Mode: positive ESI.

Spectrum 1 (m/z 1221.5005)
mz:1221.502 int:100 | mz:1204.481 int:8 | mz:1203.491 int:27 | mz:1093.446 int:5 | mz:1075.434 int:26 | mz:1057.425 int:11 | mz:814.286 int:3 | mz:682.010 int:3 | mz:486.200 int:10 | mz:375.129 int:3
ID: Precursor loses H2O to 1203.491. It comes off at 0.6 min.

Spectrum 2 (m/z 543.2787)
mz:415.219 int:40 "C18H31N4O7+ (C5H8N2O2 lost)" | mz:412.220 int:34 "C18H30N5O6+ (C5H9NO3 lost)" | mz:384.224 int:56 | mz:299.135 int:21 | mz:284.161 int:100 "C13H22N3O4+" | mz:256.166 int:24 "C12H22N3O3+" | mz:188.103 int:45 "C7H14N3O3+" | mz:171.076 int:59 "C7H11N2O3+" | mz:132.066 int:10 "C5H10NO3+" | mz:129.102 int:13 "C6H13N2O+"
ID: Likely formula C23H38N6O9 ([M+H]+, ion C23H39N6O9+). It comes off at 1.7 min.

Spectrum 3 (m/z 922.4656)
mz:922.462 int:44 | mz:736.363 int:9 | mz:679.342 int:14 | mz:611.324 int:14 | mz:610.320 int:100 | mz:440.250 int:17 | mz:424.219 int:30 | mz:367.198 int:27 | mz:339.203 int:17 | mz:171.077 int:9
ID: By mass alone: 171.077 C7H11N2O3+. It comes off at 1.8 min.

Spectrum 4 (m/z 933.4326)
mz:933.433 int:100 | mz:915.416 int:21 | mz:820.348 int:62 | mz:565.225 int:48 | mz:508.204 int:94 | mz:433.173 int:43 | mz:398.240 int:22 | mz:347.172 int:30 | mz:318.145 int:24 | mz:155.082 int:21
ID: By mass alone: 155.082 C7H11N2O2+. It comes off at 2.3 min.

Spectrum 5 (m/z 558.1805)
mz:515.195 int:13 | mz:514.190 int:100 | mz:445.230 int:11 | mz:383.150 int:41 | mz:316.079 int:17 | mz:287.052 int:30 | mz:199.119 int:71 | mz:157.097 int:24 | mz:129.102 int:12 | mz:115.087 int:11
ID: Precursor loses CO2 to 514.190. By mass alone: 157.097 C7H13N2O2+, 129.102 C6H13N2O+, 115.087 C5H11N2O+. It comes off at 2.5 min.

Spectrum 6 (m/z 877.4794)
mz:877.480 int:100 "precursor" | mz:859.468 int:3 "C43H64N8NaO9+ (H2O lost)" | mz:834.456 int:18 | mz:833.453 int:71 "C41H62N8NaO9+ (C2H4O lost)" | mz:730.413 int:5 | mz:686.387 int:6 | mz:312.773 int:2 | mz:312.743 int:2 | mz:312.728 int:2
ID: [M+Na]+ of C43H66N8O10; a weak lead is CC(C)C(NC(=O)C(NC(=O)C1CCCN1C(=O)C(N)C(C)O)C(C)C)C(=O)NC(C(=O)N1CCCC1C(=O)N1CCCC1C(=O)NC(Cc1ccccc1)C(=O)O)C(C)C or something close to it. Class: Polypeptides. Another ion of the same compound would help confirm this. It comes off at 3.8 min.

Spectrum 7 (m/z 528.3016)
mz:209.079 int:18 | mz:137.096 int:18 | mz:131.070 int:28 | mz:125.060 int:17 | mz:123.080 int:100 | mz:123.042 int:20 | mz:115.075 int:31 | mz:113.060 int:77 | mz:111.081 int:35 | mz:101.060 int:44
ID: By mass alone: 137.096 C9H13O+, 131.070 C6H11O3+, 125.060 C7H9O2+, 123.080 C8H11O+, 115.075 C6H11O2+, 113.060 C6H9O2+, 111.081 C7H11O+, 101.060 C5H9O2+. It comes off at 5.1 min.

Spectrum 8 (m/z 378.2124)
mz:169.086 int:26 "C9H13O3+" | mz:139.075 int:26 "C8H11O2+" | mz:125.096 int:28 "C8H13O+" | mz:125.060 int:33 "C7H9O2+" | mz:123.081 int:83 "C8H11O+" | mz:115.075 int:47 "C6H11O2+" | mz:113.060 int:86 "C6H9O2+" | mz:111.081 int:100 "C7H11O+" | mz:109.065 int:43 "C7H9O+" | mz:101.060 int:53 "C5H9O2+"
ID: Ion formula probably C17H32NO8+. It comes off at 5.2 min.

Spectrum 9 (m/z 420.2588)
mz:274.139 int:32 | mz:233.113 int:90 | mz:169.086 int:44 "C9H13O3+" | mz:139.075 int:28 "C8H11O2+" | mz:123.080 int:100 "C8H11O+" | mz:115.075 int:61 "C6H11O2+" | mz:113.060 int:78 "C6H9O2+" | mz:111.081 int:55 "C7H11O+" | mz:109.065 int:38 "C7H9O+" | mz:101.060 int:70 "C5H9O2+"
ID: Likely formula C20H34O8 ([M+NH4]+, ion C20H38NO8+). It comes off at 5.2 min.

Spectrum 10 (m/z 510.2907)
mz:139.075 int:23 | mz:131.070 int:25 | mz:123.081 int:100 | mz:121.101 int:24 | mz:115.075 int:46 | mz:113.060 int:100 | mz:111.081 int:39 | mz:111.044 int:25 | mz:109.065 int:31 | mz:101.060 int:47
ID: By mass alone: 131.070 C6H11O3+, 123.081 C8H11O+, 121.101 C9H13+, 115.075 C6H11O2+, 113.060 C6H9O2+, 111.081 C7H11O+, 111.044 C6H7O2+, 109.065 C7H9O+, 101.060 C5H9O2+. It comes off at 5.3 min.

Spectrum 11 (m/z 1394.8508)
mz:753.476 int:17 | mz:640.392 int:80 | mz:527.308 int:60 | mz:416.276 int:17 | mz:399.249 int:22 | mz:358.161 int:11 "C15H24N3O7+" | mz:357.177 int:20 | mz:284.222 int:100 "C16H30NO3+" | mz:256.227 int:33 "C15H30NO2+" | mz:244.093 int:34 "C9H14N3O5+"
ID: [M+H]+ of C66H115N13O19; a weak lead is Gacamide A, CCCCCCCC(O)CC(=O)NC(CC(C)C)C(=O)NC(CC(=O)O)C(=O)NC(CCC(N)=O)C(=O)NC(C(=O)NC(CC(C)C)C(=O)NC(CCC(N)=O)C(=O)NC1COC(=O)C(C(C)CC)NC(=O)C(CO)NC(=O)C(CC(C)C)NC(=O)C(CC(C)C)NC1=O)C(C)CC or something close to it. Class: Peptidomimetics. It comes off at 7.4 min.

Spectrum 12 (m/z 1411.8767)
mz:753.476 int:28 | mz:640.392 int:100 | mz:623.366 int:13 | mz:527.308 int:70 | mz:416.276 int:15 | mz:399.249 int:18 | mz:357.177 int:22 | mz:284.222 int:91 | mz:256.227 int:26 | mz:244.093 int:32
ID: Likely formula C66H118N14O19 ([M+H]+, ion C66H119N14O19+). Some main peaks are unassigned, so the spectrum may be mixed. It comes off at 7.4 min.

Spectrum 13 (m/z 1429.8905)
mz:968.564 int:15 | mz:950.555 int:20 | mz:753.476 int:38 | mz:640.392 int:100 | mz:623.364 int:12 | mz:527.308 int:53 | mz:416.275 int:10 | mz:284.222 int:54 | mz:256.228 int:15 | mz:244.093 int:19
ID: Ion formula probably C66H121N14O20+. Another ion of the same compound would help confirm this. Some main peaks are unassigned, so the spectrum may be mixed. It comes off at 7.4 min.

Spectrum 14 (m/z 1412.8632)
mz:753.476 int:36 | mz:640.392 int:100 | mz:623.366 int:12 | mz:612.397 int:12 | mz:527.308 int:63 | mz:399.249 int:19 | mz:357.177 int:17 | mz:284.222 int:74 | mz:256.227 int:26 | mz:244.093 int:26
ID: Ion formula probably C66H118N13O20+. Another ion of the same compound would help confirm this. Some main peaks are unassigned, so the spectrum may be mixed. It comes off at 7.4 min.

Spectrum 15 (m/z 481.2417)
mz:481.241 int:93 "precursor" | mz:351.178 int:33 "C17H28NaO6+ (C6H10O3 lost)" | mz:293.136 int:30 "C14H22NaO5+ (C9H16O4 lost)" | mz:237.110 int:60 "C11H18NaO4+" | mz:223.094 int:31 "C10H16NaO4+" | mz:209.079 int:45 "C9H14NaO4+" | mz:193.084 int:33 "C9H14NaO3+" | mz:181.084 int:31 "C8H14NaO3+" | mz:137.057 int:36 "C6H10NaO2+" | mz:123.042 int:100 "C5H8NaO2+"
ID: Likely formula C23H38O9 ([M+Na]+, ion C23H38NaO9+). It comes off at 10.7 min.

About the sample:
Organism or sample type: Pseudomonas sp. OV221
Mass spectrometer: Q Exactive
Method: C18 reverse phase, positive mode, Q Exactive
Strain: Pseudomonas sp. OV221
Extract: methanol-water (1:1)
Medium: R2A
Material: culture supernatant
Project: Populus trees 153 microbial isolates
